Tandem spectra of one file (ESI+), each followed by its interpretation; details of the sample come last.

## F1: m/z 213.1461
213.1463 / 100 "C10H22NaO3+ (precursor)" | 195.1381 / 8 | 177.1641 / 7 | 167.1433 / 3 |
157.9145 / 2 | 139.1116 / 3 "C9H15O+ (CH7NaO2 lost)" | 139.0757 / 4 | 135.1169 / 3 "C10H15+ (H7NaO3 lost)" |
121.1013 / 4 "C9H13+ (CH9NaO3 lost)" | 111.1170 / 5 "C8H15+" | 111.0806 / 4 "C7H11O+" | 109.1013 / 3 "C8H13+" |
107.0855 / 3 "C8H11+" | 101.0434 / 2 | 97.1013 / 7 "C7H13+" | 83.0855 / 8 "C6H11+" |
81.0699 / 3 "C6H9+" | 71.0856 / 4 "C5H11+" | 69.0700 / 10 "C5H9+" | 57.0702 / 3 "C4H9+" |
55.0545 / 3 "C4H7+"
Annotation: C10H22NaO3+; most likely C10H22O3 as [M+Na]+. No structure assigned. This ion alone may not settle the call. tR 2.7 min.

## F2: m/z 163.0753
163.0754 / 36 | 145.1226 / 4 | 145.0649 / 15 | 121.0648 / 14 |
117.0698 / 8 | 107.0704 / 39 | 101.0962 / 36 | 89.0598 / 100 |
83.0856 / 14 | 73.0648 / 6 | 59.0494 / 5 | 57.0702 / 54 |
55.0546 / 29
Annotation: Composition C10H11O2+; not identified further. tR 2.7 min.

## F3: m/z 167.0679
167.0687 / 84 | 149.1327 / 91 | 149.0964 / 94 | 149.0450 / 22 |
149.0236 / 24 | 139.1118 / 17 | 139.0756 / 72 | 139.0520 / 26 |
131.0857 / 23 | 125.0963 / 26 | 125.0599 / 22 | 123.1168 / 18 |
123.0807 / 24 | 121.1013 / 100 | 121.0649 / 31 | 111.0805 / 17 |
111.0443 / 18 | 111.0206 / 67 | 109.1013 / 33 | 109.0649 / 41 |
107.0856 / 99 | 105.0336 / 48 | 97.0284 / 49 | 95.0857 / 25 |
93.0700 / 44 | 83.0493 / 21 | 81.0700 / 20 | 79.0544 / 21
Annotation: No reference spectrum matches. Formula: undetermined. Low-mass fragments fit 125.0599 C7H9O2+, 111.0805 C7H11O+, 111.0443 C6H7O2+, 97.0284 C5H5O2+, 95.0857 C7H11+, 83.0493 C5H7O+, 81.0700 C6H9+. tR 2.7 min.

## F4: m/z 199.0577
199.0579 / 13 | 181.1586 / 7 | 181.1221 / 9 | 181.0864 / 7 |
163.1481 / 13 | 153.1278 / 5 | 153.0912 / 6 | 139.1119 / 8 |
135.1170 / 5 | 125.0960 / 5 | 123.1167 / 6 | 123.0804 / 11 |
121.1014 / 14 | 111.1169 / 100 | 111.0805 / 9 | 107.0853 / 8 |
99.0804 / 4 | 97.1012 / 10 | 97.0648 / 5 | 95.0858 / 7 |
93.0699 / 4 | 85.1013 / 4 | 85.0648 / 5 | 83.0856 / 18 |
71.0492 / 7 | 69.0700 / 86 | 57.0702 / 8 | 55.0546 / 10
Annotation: Ion formula probably C7H12NaO5+. tR 2.7 min.

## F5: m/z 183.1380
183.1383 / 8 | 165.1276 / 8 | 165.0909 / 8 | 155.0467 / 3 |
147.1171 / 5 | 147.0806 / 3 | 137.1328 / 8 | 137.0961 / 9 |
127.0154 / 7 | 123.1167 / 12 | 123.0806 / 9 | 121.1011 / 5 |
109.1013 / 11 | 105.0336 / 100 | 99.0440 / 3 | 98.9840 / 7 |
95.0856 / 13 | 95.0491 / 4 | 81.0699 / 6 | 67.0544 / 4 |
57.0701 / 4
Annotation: C11H19O2+; most likely C11H18O2 as [M+H]+. No structure assigned. Some main peaks are unassigned, so the spectrum may be mixed. tR 2.7 min.

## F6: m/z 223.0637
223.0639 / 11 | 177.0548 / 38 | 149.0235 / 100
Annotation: Reads as calcium adduct ion (CaC10H15O3+). tR 2.7 min.

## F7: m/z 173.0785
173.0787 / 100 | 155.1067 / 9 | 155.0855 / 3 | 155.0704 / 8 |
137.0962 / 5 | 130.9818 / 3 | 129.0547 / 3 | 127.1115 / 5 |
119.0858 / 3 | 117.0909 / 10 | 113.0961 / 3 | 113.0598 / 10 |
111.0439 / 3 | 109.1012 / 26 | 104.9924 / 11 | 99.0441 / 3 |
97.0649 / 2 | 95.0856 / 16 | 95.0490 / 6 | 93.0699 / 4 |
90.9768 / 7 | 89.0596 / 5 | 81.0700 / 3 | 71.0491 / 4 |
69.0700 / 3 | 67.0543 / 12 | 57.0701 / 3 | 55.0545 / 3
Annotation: Ion formula probably C6H14NaO4+. This scan alone may not settle the call. tR 2.7 min.

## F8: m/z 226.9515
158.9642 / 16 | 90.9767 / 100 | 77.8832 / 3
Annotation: Reads as salt cluster ion (C3HO4F3Na3+). tR 2.7 min.

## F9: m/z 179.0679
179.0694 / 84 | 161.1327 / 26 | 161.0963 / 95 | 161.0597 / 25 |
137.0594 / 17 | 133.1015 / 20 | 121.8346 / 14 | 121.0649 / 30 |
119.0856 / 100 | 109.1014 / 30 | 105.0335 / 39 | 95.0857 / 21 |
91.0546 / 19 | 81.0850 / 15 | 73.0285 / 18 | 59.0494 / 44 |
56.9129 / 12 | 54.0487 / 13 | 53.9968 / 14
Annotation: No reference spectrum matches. Formula: undetermined. Low-mass fragments fit 95.0857 C7H11+, 73.0285 C3H5O2+, 59.0494 C3H7O+. tR 2.7 min.

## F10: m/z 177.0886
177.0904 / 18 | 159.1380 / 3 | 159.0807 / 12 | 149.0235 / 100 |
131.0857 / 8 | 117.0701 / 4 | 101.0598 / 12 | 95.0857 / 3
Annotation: Composition C9H14NaO2+; not identified further. This ion alone may not settle the call. Some main peaks are unassigned, so the spectrum may be mixed. tR 2.7 min.

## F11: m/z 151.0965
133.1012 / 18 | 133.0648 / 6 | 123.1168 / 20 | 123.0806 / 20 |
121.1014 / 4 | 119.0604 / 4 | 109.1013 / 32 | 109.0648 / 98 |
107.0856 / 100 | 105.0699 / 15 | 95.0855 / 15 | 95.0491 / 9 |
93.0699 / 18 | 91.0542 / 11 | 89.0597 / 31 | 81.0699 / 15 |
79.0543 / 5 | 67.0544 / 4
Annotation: C6H15O4+; most likely C6H14O4 as [M+H]+. No structure assigned. Some main peaks are unassigned, so the spectrum may be mixed. tR 2.7 min.

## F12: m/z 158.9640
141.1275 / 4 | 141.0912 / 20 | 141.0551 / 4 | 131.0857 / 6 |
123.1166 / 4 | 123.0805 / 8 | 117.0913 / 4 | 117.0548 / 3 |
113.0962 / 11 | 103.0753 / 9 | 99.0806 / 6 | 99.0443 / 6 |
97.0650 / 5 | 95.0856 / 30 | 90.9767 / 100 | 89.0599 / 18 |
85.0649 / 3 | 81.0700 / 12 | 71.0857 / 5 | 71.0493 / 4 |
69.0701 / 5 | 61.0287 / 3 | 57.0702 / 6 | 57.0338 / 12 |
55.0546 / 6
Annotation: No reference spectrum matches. Formula: undetermined. tR 2.8 min.

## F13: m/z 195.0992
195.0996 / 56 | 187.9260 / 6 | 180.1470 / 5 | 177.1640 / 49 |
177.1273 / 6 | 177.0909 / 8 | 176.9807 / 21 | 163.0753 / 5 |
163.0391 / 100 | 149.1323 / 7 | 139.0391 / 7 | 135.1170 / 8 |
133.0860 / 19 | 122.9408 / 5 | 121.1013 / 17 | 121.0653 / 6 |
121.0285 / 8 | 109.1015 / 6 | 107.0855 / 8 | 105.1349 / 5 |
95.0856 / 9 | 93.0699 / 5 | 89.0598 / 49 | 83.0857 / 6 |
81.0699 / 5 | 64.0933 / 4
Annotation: Composition C9H16NaO3+; not identified further. This ion alone may not settle the call. tR 2.8 min.

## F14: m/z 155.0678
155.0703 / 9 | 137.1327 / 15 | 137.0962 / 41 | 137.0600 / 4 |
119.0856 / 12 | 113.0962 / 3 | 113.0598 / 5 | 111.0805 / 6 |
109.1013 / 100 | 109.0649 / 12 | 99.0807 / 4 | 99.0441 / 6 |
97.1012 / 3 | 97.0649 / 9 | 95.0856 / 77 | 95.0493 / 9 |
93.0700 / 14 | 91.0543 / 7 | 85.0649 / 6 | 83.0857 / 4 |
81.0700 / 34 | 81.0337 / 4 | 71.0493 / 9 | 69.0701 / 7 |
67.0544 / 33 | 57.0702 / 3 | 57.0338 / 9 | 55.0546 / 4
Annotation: Ion formula probably C6H12NaO3+. Some main peaks are unassigned, so the spectrum may be mixed. tR 2.8 min.

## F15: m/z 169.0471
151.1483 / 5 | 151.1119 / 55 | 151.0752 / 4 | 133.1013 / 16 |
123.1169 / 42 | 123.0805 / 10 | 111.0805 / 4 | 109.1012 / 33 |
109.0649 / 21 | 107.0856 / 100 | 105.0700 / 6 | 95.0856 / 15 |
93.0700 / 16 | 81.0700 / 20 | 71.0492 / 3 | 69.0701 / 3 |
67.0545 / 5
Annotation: Ion formula probably C6H10NaO4+. This scan alone may not settle the call. Some main peaks are unassigned, so the spectrum may be mixed. tR 2.8 min.

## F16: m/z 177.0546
177.0547 / 4 "C10H9O3+ (precursor)" | 167.0341 / 3 | 159.1380 / 4 | 159.1170 / 5 |
159.0803 / 14 | 149.0234 / 100 "C8H5O3+ (C2H4 lost)" | 131.0855 / 9 | 117.0699 / 4 |
101.0598 / 11 | 59.0494 / 4
Annotation: Tentatively Monoethyl phthalate, CCOC(=O)c1ccccc1C(=O)O or a related isomer (C10H10O4, [M+H-H2O]+). tR 2.8 min.
Possible structures for C10H10O4 [M+H-H2O]+ (probability): Monoethyl phthalate, CCOC(=O)c1ccccc1C(=O)O: 0.27; something else: 0.73

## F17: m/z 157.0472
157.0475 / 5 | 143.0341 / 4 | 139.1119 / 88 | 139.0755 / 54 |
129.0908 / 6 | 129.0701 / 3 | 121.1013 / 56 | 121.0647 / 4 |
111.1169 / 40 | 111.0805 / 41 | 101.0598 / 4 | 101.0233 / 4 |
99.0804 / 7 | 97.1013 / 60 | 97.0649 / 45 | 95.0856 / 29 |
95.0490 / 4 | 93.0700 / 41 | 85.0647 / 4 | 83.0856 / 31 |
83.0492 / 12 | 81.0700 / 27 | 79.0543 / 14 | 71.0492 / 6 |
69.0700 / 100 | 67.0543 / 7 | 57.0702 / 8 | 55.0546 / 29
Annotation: Ion formula probably C5H10NaO4+. Some main peaks are unassigned, so the spectrum may be mixed. tR 2.8 min.

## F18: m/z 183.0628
165.1275 / 8 | 165.0912 / 11 | 155.0469 / 4 | 147.1171 / 7 |
137.1328 / 8 | 137.0963 / 7 | 127.0156 / 7 | 123.1168 / 13 |
123.0806 / 9 | 121.1014 / 3 | 119.0858 / 4 | 109.1013 / 11 |
105.0336 / 100 "C7H5O+ (H7NaO3 lost)" | 98.9843 / 10 | 95.0856 / 14 | 95.0492 / 4 |
81.0699 / 9 "C6H9+" | 67.0544 / 3
Annotation: Ion formula probably C7H12NaO4+. tR 2.8 min.
Possible structures for C7H12O4 [M+Na]+ (probability): 3,3-Dimethylglutaric acid, CC(C)(CC(=O)O)CC(=O)O: 0.08; 2,2-dimethylglutaric acid, CC(C)(CCC(=O)O)C(=O)O: 0.06; something else: 0.86

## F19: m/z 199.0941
199.0944 / 37 "C8H16NaO4+ (precursor)" | 181.1591 / 11 | 181.1228 / 10 | 178.0031 / 5 |
163.1484 / 14 | 163.1118 / 6 | 153.1274 / 7 | 139.1115 / 4 |
139.0756 / 5 "C8H11O2+ (H5NaO2 lost)" | 131.0228 / 4 | 125.0963 / 5 "C8H13O+ (H3NaO3 lost)" | 123.1170 / 7 |
123.0805 / 9 "C8H11O+ (H5NaO3 lost)" | 121.1014 / 10 | 111.1169 / 100 | 111.0806 / 6 "C7H11O+ (CH5NaO3 lost)" |
109.1014 / 3 | 97.1013 / 18 "C7H13+" | 93.0700 / 4 "C7H9+" | 85.0650 / 5 "C5H9O+" |
83.0856 / 22 "C6H11+" | 83.0493 / 6 "C5H7O+" | 81.0699 / 7 "C6H9+" | 71.0857 / 4 "C5H11+" |
69.0700 / 80 "C5H9+" | 67.0545 / 4 | 57.0703 / 9 "C4H9+" | 55.0546 / 10 "C4H7+"
Annotation: Ion formula probably C8H16NaO4+. tR 2.8 min.

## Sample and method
Run type: pooled QC
Method: laboratory 24
Dataset: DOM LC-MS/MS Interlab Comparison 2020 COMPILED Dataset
